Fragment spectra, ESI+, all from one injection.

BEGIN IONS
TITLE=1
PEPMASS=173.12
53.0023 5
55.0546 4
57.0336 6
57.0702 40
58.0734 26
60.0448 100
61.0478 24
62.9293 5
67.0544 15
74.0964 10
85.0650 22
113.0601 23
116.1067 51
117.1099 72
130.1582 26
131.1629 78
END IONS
Not annotated. It comes off at 4.0 min.

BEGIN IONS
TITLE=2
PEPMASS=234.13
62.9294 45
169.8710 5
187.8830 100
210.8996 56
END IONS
Reads as inorganic or metal-containing ion. (p = 0.80). It comes off at 3.9 min.

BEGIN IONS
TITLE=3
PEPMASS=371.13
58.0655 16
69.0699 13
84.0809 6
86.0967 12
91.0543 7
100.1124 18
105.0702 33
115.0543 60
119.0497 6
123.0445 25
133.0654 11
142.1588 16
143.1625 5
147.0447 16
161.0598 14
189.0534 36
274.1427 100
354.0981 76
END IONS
By mass alone: 142.1588 C9H20N+, 123.0445 C7H7O2+, 115.0543 C9H7+, 105.0702 C8H9+, 100.1124 C6H14N+, 91.0543 C7H7+, 86.0967 C5H12N+, 84.0809 C5H10N+, 69.0699 C5H9+, 58.0655 C3H8N+. It comes off at 3.6 min.

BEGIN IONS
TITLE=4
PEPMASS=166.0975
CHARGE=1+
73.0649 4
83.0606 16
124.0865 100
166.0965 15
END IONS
By mass alone: 124.0865 C6H10N3+, 83.0606 C4H7N2+. It comes off at 2.5 min.

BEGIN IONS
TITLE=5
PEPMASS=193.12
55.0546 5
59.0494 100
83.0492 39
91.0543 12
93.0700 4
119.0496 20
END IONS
By mass alone: 83.0492 C5H7O+, 59.0494 C3H7O+. It comes off at 4.0 min.

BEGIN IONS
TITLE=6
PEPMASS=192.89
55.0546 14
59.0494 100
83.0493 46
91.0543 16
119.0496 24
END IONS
No annotation. It comes off at 3.9 min.

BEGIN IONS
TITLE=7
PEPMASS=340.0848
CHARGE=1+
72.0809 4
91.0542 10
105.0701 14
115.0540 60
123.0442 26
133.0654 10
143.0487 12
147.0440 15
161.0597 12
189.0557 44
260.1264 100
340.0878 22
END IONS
By mass alone: 123.0442 C7H7O2+, 115.0540 C9H7+, 105.0701 C8H9+, 91.0542 C7H7+. It comes off at 3.8 min.

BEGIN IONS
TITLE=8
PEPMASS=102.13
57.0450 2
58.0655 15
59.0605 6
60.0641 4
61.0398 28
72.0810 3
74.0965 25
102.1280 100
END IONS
By mass alone: 58.0655 C3H8N+. It comes off at 4.0 min.

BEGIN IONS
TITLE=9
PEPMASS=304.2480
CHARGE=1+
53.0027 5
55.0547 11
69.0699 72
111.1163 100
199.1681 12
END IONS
By mass alone: 69.0699 C5H9+, 55.0547 C4H7+. It comes off at 1.8 min.

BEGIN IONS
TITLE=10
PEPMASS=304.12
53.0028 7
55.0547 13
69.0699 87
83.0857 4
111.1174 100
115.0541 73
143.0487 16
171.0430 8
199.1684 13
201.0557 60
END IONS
By mass alone: 143.0487 C10H7O+, 115.0541 C9H7+, 111.1174 C8H15+, 69.0699 C5H9+, 55.0547 C4H7+. It comes off at 4.1 min.

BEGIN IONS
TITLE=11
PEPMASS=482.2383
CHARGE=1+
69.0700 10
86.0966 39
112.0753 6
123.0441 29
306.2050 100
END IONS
By mass alone: 123.0441 C7H7O2+, 112.0753 C6H10NO+, 86.0966 C5H12N+, 69.0700 C5H9+. It comes off at 4.2 min.

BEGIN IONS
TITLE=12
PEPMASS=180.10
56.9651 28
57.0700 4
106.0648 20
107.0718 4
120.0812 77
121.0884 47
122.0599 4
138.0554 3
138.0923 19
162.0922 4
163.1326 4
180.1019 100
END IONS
By mass alone: 122.0599 C7H8NO+, 106.0648 C7H8N+. It comes off at 4.2 min.

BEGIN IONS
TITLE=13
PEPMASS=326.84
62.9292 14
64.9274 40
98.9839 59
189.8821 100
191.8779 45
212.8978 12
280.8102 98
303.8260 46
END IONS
Reads as inorganic or metal-containing ion. (p = 0.80). It comes off at 1.7 min.

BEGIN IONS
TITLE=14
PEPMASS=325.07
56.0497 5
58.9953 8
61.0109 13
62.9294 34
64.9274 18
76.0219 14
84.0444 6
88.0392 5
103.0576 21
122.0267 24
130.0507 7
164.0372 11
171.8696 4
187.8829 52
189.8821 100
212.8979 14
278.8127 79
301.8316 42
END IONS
By mass alone: 88.0392 C3H6NO2+, 84.0444 C4H6NO+, 56.0497 C3H6N+. It comes off at 3.9 min.

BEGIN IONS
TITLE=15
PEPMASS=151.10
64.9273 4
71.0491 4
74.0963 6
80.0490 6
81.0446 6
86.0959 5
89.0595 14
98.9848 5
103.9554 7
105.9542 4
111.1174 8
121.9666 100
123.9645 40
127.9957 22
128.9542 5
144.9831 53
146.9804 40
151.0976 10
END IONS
By mass alone: 80.0490 C5H6N+, 74.0963 C4H12N+. It comes off at 3.0 min.

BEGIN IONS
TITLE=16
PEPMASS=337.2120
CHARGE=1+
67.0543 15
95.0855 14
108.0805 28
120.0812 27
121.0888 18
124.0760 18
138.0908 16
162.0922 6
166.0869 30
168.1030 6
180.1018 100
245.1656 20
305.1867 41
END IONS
By mass alone: 166.0869 C9H12NO2+, 124.0760 C7H10NO+, 120.0812 C8H10N+, 108.0805 C7H10N+, 95.0855 C7H11+, 67.0543 C5H7+. It comes off at 4.0 min.

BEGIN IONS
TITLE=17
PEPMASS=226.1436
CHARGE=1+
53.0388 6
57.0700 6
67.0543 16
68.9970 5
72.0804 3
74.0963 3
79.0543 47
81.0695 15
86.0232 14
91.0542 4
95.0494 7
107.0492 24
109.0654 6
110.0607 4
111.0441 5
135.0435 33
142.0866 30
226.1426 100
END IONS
By mass alone: 142.0866 C7H12NO2+, 111.0441 C6H7O2+, 107.0492 C7H7O+, 95.0494 C6H7O+, 91.0542 C7H7+, 86.0232 C3H4NO2+, 81.0695 C6H9+, 79.0543 C6H7+, 74.0963 C4H12N+, 72.0804 C4H10N+, 67.0543 C5H7+, 57.0700 C4H9+, 53.0388 C4H5+. It comes off at 4.2 min.

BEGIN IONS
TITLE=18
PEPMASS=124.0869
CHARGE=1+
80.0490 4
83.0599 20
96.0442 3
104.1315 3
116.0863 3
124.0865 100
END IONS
By mass alone: 83.0599 C4H7N2+, 80.0490 C5H6N+. It comes off at 1.7 min.

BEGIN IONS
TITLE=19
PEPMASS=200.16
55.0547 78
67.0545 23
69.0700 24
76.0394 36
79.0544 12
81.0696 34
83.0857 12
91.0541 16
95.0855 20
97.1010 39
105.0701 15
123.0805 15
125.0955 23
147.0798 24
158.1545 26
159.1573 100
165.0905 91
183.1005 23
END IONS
Not annotated. It comes off at 4.1 min.

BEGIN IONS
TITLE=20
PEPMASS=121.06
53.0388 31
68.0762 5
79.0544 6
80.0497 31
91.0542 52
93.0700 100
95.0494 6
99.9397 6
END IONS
By mass alone: 53.0388 C4H5+. It comes off at 3.8 min.

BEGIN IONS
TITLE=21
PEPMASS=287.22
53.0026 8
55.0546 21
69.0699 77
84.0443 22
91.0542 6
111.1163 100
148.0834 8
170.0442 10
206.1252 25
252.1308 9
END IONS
By mass alone: 111.1163 C8H15+, 84.0443 C4H6NO+, 69.0699 C5H9+, 55.0546 C4H7+. It comes off at 4.1 min.

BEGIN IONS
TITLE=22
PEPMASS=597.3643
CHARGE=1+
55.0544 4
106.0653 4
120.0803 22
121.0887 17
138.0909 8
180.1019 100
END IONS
By mass alone: 138.0909 C8H12NO+, 120.0803 C8H10N+. It comes off at 4.1 min.

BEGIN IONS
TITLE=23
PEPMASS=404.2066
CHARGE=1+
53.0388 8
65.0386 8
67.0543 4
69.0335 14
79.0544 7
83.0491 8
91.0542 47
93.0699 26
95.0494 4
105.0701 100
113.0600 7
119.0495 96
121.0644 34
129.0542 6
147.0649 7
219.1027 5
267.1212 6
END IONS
By mass alone: 129.0542 C6H9O3+, 121.0644 C8H9O+, 113.0600 C6H9O2+, 105.0701 C8H9+, 93.0699 C7H9+, 91.0542 C7H7+, 83.0491 C5H7O+, 79.0544 C6H7+, 69.0335 C4H5O+, 65.0386 C5H5+, 53.0388 C4H5+. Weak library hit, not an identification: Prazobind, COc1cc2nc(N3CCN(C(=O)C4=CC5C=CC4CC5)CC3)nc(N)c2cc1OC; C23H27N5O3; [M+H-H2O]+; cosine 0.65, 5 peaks. It comes off at 3.5 min.

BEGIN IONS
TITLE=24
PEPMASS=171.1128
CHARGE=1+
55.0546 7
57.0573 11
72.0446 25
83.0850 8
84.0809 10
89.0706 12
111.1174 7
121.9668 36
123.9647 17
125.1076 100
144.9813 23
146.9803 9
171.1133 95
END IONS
By mass alone: 125.1076 C7H13N2+, 89.0706 C3H9N2O+, 84.0809 C5H10N+, 83.0850 C6H11+, 72.0446 C3H6NO+, 55.0546 C4H7+. It comes off at 2.9 min.

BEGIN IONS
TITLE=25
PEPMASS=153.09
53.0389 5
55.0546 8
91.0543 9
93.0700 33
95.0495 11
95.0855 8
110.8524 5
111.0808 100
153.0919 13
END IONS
By mass alone: 111.0808 C7H11O+, 95.0855 C7H11+, 95.0495 C6H7O+, 93.0700 C7H9+, 91.0543 C7H7+, 55.0546 C4H7+. It comes off at 3.7 min.

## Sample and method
Source: Homo sapiens
MS platform: Q Exactive
Clinical group: resistant hypertension patients
Smoking: NonSmoker
Extract: chloroform/methanol/water (1:3:1)
Material: urine
Method: pHILIC, Q Exactive, positive mode MS/MS
Project: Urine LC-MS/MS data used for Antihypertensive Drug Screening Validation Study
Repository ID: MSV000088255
